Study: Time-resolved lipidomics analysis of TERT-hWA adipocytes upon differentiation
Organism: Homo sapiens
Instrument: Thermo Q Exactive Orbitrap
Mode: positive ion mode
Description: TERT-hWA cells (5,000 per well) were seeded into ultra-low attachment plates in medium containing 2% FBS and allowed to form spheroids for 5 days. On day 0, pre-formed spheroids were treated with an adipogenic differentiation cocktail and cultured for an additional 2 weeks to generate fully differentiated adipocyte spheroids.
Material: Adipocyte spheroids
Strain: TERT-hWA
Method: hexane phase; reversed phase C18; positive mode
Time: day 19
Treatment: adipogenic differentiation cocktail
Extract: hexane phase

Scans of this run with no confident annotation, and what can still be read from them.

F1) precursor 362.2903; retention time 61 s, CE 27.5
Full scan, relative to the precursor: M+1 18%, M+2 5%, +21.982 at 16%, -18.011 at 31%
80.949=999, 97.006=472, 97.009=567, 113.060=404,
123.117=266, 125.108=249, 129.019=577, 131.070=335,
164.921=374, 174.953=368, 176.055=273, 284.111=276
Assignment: Fragments with one fitting formula: 125.108 C7H13N2+, 123.117 C9H15+, 113.060 C6H9O2+.

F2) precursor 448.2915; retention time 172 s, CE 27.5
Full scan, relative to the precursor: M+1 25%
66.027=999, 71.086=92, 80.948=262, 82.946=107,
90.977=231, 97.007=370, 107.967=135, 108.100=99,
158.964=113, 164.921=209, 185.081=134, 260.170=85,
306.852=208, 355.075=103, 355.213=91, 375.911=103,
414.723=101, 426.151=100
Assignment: Fragments with one fitting formula: 71.086 C5H11+.

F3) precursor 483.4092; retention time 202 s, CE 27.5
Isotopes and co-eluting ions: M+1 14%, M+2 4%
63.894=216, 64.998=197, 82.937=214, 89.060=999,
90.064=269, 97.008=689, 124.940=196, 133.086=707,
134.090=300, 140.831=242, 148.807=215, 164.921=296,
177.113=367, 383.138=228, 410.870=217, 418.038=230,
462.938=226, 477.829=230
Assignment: Ion formula C25H56NO7+; adduct and structure open. The selected precursor is its M+1 isotope peak.

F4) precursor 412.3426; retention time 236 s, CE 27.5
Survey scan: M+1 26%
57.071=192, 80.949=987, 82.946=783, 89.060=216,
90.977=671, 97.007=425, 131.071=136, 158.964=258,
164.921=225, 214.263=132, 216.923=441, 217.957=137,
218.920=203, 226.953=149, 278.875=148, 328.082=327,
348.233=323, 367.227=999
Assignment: Fragments with one fitting formula: 131.071 C6H11O3+, 89.060 C4H9O2+. Possible markers: 89.060 (polyethylene glycol unit).

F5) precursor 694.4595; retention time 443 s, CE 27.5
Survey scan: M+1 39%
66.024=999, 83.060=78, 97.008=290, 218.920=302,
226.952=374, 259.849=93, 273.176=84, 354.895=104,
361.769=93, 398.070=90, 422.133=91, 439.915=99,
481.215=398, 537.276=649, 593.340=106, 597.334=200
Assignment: Ranked ion formulas (unconfirmed): C35H70NO8P2+ (57% of fragment height).

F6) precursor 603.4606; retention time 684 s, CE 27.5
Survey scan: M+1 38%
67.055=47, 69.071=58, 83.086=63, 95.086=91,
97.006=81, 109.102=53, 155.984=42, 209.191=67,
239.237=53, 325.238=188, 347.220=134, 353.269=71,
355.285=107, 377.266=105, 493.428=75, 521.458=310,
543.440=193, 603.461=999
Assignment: Tentative composition C35H64NaO6+.
Assigned peaks: 603.461 C35H64NaO6+ (precursor); 543.440 C33H60NaO4+ loss of C2H4O2; 493.428 C31H57O4+ loss of C4H7NaO2; 355.285 C21H39O4+; 353.269 C19H38NaO4+; 347.220 C19H32NaO4+; 325.238 C19H33O4+; 239.237 C16H31O+; 209.191 C14H25O+; 109.102 C8H13+; 95.086 C7H11+; 83.086 C6H11+; 69.071 C5H9+; 67.055 C5H7+

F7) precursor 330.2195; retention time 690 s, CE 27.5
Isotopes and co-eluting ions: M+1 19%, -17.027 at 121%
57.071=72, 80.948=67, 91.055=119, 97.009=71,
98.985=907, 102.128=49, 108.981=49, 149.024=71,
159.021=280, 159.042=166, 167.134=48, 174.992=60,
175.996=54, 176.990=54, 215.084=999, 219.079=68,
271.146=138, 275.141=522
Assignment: Neutral losses: C3H9N to 271.146. Fragments with one fitting formula: 91.055 C7H7+.

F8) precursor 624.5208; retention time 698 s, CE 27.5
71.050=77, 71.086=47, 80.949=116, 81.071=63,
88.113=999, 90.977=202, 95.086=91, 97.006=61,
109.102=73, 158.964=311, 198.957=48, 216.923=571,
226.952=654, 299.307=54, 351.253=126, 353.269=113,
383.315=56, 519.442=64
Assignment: Tentative composition C37H70NO6+. Some main peaks are unassigned, so the spectrum may be mixed. The spectrum may be mixed.

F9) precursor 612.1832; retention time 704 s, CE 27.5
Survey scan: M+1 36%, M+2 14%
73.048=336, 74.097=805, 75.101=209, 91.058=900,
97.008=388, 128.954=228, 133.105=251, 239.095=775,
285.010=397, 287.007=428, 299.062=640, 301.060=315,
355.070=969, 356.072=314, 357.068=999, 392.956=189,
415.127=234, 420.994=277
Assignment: Fragments with one fitting formula: 74.097 C4H12N+.

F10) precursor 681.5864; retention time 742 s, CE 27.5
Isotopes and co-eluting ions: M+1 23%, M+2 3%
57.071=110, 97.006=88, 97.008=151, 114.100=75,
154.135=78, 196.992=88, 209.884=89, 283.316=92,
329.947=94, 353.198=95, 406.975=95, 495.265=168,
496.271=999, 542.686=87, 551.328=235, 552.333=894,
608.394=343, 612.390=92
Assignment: Fragments with one fitting formula: 154.135 C8H16N3+, 57.071 C4H9+.

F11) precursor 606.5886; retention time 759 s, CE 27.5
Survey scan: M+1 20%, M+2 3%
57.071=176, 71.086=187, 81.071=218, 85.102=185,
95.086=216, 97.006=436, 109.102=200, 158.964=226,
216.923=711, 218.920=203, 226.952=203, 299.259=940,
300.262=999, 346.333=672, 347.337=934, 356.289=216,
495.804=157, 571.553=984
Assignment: Neutral losses: H2O + NH3 to 571.553. Fragments with one fitting formula: 109.102 C8H13+, 95.086 C7H11+, 85.102 C6H13+, 81.071 C6H9+, 71.086 C5H11+, 57.071 C4H9+.

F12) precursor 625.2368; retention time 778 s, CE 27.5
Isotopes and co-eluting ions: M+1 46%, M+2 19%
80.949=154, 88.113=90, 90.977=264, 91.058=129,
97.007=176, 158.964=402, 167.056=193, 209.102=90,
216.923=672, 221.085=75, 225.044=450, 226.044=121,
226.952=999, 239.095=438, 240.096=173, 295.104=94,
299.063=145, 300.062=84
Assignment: Fragments with one fitting formula: 88.113 C5H14N+.

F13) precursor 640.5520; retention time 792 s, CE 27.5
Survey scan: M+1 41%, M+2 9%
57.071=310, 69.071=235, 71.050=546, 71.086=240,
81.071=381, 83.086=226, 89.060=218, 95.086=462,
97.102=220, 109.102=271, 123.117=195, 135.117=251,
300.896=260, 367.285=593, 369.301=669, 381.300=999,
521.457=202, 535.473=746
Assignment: Tentative composition C38H74NO6+.
Assigned peaks: 535.473 C34H63O4+ loss of C4H11NO2; 521.457 C33H61O4+ loss of C5H13NO2; 381.300 C23H41O4+; 369.301 C22H41O4+; 367.285 C22H39O4+; 135.117 C10H15+; 123.117 C9H15+; 109.102 C8H13+; 97.102 C7H13+; 95.086 C7H11+; 83.086 C6H11+; 81.071 C6H9+; 71.086 C5H11+; 71.050 C4H7O+; 69.071 C5H9+; 57.071 C4H9+

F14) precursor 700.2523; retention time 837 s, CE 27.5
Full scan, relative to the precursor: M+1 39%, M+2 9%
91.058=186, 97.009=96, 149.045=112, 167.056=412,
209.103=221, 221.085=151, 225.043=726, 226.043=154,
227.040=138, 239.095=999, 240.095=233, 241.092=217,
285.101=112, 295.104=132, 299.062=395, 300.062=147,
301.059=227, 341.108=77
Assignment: Fragments with one fitting formula: 149.045 C5H9O5+.

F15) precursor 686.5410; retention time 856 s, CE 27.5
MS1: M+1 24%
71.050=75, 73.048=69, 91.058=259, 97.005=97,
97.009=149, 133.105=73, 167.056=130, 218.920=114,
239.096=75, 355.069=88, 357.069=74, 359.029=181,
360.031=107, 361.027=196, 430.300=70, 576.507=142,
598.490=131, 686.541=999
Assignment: Ion formula C41H74NaO6+; adduct and structure open. The selected precursor is its M+1 isotope peak.

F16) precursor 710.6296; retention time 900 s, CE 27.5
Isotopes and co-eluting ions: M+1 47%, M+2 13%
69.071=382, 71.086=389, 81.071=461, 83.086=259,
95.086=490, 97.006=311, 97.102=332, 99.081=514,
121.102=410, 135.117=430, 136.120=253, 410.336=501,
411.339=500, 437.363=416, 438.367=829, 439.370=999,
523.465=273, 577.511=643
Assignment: Tentative composition C43H84NO6+.

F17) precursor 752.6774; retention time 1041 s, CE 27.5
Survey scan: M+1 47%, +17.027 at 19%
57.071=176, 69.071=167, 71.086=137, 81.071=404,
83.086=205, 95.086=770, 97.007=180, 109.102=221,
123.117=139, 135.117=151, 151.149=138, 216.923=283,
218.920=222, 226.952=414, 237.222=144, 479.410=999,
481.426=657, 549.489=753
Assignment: Ion formula C46H90NO6+; adduct and structure open. Likely class: Glycerolipids. This scan alone may not settle the call. (p = 0.94).
Assigned peaks: 549.489 C35H65O4+; 481.426 C30H57O4+; 479.410 C30H55O4+; 237.222 C16H29O+; 151.149 C11H19+; 135.117 C10H15+; 123.117 C9H15+; 109.102 C8H13+; 95.086 C7H11+; 83.086 C6H11+; 81.071 C6H9+; 71.086 C5H11+; 69.071 C5H9+; 57.071 C4H9+

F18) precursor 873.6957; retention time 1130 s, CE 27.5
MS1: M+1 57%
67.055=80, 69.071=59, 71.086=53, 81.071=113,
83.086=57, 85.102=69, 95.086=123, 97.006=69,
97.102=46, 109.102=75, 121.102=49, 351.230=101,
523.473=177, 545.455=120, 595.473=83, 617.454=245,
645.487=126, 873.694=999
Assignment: Ion formula C55H94NaO6+; adduct and structure open. Likely class: Glycerolipids. (p = 0.96).
Assigned peaks: 873.694 C55H94NaO6+ (precursor); 645.487 C41H66NaO4+; 545.455 C33H62NaO4+; 351.230 C22H32NaO2+; 121.102 C9H13+; 109.102 C8H13+; 97.102 C7H13+; 95.086 C7H11+; 85.102 C6H13+; 83.086 C6H11+; 81.071 C6H9+; 71.086 C5H11+; 69.071 C5H9+; 67.055 C5H7+

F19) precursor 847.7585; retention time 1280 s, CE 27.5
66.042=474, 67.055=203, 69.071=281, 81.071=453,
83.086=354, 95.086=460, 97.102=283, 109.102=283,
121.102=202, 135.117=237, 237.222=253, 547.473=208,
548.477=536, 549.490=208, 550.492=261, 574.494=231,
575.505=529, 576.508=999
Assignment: Ion formula C53H100NO6+; adduct and structure open. Likely class: Glycerolipids. The selected precursor is its M+1 isotope peak. (p = 0.98)

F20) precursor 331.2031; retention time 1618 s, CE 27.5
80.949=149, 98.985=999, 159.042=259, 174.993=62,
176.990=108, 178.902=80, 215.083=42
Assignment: Ranked ion formulas (unconfirmed): C17H32O4P+ (41% of fragment height). The spectrum may be mixed.

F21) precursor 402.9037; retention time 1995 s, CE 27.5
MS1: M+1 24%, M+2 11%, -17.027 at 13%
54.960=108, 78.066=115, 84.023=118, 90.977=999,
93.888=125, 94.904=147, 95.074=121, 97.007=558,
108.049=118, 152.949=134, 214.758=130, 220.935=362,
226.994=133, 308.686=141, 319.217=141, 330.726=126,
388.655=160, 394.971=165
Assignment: Reads as inorganic or metal-containing ion. (p = 0.65)
